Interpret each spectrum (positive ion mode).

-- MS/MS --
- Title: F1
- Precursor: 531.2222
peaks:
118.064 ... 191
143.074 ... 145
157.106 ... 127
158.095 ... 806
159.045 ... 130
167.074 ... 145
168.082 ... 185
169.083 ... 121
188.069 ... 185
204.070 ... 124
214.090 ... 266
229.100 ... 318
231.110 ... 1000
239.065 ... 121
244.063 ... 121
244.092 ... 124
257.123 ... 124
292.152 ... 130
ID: By mass alone: 158.095 C11H12N+. RT 2.3 min.

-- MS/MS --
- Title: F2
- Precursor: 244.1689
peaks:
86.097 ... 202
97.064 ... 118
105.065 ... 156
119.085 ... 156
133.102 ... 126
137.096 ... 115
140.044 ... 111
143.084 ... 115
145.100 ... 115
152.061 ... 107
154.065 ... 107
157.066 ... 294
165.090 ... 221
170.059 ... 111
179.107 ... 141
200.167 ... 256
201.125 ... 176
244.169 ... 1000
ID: Composition C16H22NO+; not identified further. This scan alone may not settle the call. RT 2.5 min.

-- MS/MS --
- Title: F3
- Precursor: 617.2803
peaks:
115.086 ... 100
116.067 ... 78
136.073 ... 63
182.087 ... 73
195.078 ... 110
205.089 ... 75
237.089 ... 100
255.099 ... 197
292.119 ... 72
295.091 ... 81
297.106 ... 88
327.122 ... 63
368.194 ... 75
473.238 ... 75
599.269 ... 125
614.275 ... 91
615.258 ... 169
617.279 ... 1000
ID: Losses from the precursor: H2O to 599.269. By mass alone: 115.086 C5H11N2O+. RT 2.5 min.

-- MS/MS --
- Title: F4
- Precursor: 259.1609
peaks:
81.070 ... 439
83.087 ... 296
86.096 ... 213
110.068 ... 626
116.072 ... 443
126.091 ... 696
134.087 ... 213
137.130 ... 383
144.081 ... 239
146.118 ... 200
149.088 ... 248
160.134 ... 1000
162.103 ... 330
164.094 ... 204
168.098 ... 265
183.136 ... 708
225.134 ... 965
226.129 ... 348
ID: By mass alone: 86.096 C5H12N+. Possible markers: 86.096 (leucine or isoleucine immonium). RT 2.7 min.

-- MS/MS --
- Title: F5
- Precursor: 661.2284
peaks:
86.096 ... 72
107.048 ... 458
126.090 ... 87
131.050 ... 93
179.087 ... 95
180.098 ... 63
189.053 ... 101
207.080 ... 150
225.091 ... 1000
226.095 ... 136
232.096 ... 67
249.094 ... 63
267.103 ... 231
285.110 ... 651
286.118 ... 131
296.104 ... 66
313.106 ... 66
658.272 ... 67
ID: By mass alone: 86.096 C5H12N+. RT 2.7 min.

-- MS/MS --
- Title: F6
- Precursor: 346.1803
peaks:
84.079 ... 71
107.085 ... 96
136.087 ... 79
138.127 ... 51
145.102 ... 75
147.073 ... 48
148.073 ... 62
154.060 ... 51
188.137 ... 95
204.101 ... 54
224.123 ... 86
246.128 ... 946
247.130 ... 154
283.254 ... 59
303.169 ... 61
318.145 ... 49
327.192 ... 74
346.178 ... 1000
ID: Ion formula probably C23H24NO2+. Estimated probability 0.57. RT 3.0 min.
Fragment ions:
  m/z 346.178 C23H24NO2+ precursor
  m/z 246.128 C18H16N+
  m/z 204.101 C12H14NO2+
  m/z 145.102 C11H13+
  m/z 138.127 C9H16N+
  m/z 107.085 C8H11+

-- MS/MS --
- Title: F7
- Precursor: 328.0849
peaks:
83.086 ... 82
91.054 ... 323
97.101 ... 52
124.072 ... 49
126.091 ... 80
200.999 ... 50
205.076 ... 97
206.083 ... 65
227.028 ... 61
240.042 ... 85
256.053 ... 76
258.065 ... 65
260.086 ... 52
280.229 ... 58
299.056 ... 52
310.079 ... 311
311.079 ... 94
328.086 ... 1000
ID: By mass alone: 126.091 C7H12NO+, 97.101 C7H13+, 91.054 C7H7+, 83.086 C6H11+. Possible markers: 91.054 (benzyl or tropylium). RT 3.1 min.

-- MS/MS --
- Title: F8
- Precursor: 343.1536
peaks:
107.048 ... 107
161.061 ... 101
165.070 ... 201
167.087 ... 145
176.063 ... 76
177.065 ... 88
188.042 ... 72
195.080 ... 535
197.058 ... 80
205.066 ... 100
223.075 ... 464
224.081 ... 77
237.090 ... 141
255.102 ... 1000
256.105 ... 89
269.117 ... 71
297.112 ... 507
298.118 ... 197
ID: Likely formula C20H22O5 ([M+H]+, ion C20H23O5+). Estimated probability 0.82. RT 3.1 min.
Fragment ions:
  m/z 298.118 C18H18O4+•
  m/z 297.112 C18H17O4+ loss of C2H6O
  m/z 269.117 C17H17O3+ loss of C3H6O2
  m/z 237.090 C16H13O2+
  m/z 223.075 C15H11O2+
  m/z 195.080 C14H11O+
  m/z 165.070 C13H9+
  m/z 107.048 C7H7O+

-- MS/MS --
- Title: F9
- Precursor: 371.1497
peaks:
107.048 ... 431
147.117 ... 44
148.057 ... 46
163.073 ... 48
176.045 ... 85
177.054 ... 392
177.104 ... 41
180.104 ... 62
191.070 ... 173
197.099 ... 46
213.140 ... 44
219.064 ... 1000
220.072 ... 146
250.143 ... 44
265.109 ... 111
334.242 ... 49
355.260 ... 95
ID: Ion formula probably C21H23O6+. Estimated probability 0.85. RT 3.2 min.
Fragment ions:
  m/z 220.072 C12H12O4+•
  m/z 219.064 C12H11O4+
  m/z 191.070 C11H11O3+
  m/z 177.054 C10H9O3+
  m/z 147.117 C11H15+
  m/z 107.048 C7H7O+

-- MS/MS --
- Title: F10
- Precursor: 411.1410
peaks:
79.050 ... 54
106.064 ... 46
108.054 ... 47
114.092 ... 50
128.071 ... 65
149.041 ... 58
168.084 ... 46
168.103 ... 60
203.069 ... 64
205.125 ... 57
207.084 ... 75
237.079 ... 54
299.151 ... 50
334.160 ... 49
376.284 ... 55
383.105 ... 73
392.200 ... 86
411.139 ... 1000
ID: Ion formula probably C21H24NaO7+. This ion alone may not settle the call. RT 3.2 min.

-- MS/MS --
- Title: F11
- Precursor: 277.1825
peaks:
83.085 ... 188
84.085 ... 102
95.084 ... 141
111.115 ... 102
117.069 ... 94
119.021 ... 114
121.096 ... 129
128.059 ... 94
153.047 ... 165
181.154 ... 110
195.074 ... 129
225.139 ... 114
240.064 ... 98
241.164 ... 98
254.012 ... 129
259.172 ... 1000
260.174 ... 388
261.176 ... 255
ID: Losses from the precursor: H2O to 259.172. By mass alone: 121.096 C4H13N2O2+, 83.085 C6H11+. RT 3.4 min.

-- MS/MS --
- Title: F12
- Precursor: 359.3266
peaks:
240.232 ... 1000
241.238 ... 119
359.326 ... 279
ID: Ion formula probably C20H43N2O3+. The call may need more than this one scan. Estimated probability 0.51. RT 3.4 min.
Fragment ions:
  m/z 359.326 C20H43N2O3+ precursor
  m/z 240.232 C15H30NO+

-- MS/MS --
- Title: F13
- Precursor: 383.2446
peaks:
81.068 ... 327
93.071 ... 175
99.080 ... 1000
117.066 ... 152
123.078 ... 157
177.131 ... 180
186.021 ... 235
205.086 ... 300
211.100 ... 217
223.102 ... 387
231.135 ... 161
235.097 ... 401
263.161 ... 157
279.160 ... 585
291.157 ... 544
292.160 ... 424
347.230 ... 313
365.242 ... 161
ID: By mass alone: 99.080 C6H11O+. RT 3.5 min.

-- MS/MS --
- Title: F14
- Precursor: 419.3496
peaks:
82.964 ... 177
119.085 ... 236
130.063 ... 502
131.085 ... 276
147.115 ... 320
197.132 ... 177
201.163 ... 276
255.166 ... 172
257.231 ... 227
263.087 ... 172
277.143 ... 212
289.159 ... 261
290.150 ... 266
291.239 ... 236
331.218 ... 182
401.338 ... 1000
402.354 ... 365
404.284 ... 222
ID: Losses from the precursor: H2O to 401.338. By mass alone: 131.085 C10H11+, 119.085 C9H11+. RT 3.7 min.

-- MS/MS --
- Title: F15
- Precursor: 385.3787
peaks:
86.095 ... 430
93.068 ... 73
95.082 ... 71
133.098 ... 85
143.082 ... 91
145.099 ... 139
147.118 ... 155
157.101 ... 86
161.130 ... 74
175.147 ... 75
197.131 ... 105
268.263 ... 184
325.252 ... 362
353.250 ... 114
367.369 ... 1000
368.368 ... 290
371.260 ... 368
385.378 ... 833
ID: Likely formula C23H48N2O2 ([M+H]+, ion C23H49N2O2+). RT 4.0 min.

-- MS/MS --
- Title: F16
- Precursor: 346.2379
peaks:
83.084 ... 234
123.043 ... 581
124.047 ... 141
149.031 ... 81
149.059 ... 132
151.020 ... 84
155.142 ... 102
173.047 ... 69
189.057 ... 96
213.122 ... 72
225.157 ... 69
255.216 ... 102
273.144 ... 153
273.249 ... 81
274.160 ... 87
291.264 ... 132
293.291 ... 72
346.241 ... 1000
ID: No annotation. RT 4.1 min.

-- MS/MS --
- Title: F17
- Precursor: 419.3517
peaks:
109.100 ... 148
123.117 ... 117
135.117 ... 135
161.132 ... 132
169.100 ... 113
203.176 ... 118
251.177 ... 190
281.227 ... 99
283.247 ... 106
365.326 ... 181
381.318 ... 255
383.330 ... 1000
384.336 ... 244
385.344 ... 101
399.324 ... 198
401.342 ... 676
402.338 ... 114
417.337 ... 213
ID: Composition C27H47O3+; not identified further. RT 4.2 min.

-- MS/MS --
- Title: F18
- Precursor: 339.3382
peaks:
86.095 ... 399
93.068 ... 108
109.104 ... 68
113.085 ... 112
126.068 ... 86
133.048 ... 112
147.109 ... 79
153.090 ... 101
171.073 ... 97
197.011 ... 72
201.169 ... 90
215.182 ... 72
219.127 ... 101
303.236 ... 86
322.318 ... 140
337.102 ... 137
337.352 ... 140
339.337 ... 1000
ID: Ion formula probably C21H43N2O+. This scan alone may not settle the call. RT 4.4 min.

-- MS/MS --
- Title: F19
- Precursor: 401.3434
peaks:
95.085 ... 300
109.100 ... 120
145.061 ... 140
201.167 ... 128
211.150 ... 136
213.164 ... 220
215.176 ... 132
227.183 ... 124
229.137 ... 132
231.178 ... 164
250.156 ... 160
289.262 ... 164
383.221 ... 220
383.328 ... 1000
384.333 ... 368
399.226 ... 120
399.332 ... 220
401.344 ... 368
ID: Composition C27H45O2+; not identified further. This scan alone may not settle the call. Some main peaks are unassigned, so the spectrum may be mixed. RT 4.5 min.

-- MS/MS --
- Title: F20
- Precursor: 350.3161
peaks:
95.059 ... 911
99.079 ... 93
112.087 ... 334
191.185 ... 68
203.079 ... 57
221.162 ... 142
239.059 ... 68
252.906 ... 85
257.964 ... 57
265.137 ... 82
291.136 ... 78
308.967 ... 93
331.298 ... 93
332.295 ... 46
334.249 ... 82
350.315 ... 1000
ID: Ion formula probably C21H40N3O+. Estimated probability 0.55. RT 4.8 min.
Fragment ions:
  m/z 350.315 C21H40N3O+ precursor
  m/z 331.298 C21H37N3+•
  m/z 112.087 C5H10N3+
  m/z 99.079 C6H11O+
  m/z 95.059 C5H7N2+

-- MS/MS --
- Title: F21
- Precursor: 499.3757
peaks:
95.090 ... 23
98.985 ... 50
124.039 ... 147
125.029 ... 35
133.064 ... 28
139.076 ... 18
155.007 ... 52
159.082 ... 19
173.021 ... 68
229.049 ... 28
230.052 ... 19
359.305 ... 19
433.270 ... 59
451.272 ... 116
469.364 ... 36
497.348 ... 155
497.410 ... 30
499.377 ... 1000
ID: Losses from the precursor: CH2O to 469.364. By mass alone: 124.039 C6H6NO2+. RT 5.3 min.

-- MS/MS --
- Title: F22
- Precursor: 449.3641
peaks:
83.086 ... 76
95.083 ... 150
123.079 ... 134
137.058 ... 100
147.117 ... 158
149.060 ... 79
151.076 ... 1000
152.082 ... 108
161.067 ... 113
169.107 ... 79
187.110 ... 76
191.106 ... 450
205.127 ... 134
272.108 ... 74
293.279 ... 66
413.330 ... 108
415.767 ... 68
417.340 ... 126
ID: By mass alone: 83.086 C6H11+. RT 5.5 min.

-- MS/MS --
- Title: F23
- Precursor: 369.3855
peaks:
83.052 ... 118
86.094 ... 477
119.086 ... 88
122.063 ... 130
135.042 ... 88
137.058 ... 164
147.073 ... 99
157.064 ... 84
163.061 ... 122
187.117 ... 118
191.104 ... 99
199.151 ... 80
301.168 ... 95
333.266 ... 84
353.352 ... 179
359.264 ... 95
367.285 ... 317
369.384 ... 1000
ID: Ion formula probably C23H49N2O+. This scan alone may not settle the call. RT 5.6 min.

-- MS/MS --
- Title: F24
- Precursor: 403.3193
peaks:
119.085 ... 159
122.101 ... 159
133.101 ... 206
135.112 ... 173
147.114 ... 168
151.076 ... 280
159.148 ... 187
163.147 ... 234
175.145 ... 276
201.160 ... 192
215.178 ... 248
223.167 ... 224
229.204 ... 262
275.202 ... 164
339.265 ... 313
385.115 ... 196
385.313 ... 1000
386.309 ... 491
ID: Composition C26H43O3+; not identified further. This scan alone may not settle the call. Some main peaks are unassigned, so the spectrum may be mixed. RT 5.6 min.

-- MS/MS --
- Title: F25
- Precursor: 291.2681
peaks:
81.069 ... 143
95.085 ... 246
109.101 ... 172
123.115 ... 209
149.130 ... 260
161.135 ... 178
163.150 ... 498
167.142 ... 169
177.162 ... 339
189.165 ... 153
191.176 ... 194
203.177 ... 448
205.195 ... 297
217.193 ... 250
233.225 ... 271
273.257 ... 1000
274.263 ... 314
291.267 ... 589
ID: Composition C20H35O+; not identified further. This scan alone may not settle the call. Estimated probability 0.98. RT 6.8 min.
Candidates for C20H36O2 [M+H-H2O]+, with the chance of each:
  Sclareol, C=CC(C)(O)CCC1C(C)(O)CCC2C(C)(C)CCCC21C, p=0.09
  something else, p=0.91
Fragment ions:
  m/z 291.267 C20H35O+ precursor
  m/z 273.257 C20H33+ loss of H2O
  m/z 233.225 C17H29+ loss of C3H6O
  m/z 205.195 C15H25+ loss of C5H10O
  m/z 177.162 C13H21+
  m/z 167.142 C11H19O+
  m/z 109.101 C8H13+
  m/z 95.085 C7H11+
  m/z 81.069 C6H9+

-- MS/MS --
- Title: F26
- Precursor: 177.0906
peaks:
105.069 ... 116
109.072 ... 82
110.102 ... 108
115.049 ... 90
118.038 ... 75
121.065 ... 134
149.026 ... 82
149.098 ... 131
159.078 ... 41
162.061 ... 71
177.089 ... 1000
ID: Ion formula probably C11H13O2+. RT 6.9 min.

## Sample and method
Species: Homo sapiens
MS platform: maXis
Study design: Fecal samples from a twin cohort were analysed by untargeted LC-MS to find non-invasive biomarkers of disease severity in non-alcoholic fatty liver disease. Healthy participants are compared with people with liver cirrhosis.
Material: feces
Clinical group: liver cirrhosis
Extract: methanol-water (1:1)
Method: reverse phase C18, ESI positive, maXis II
Project: twin study
Tags: fecal, NAFLD, twins
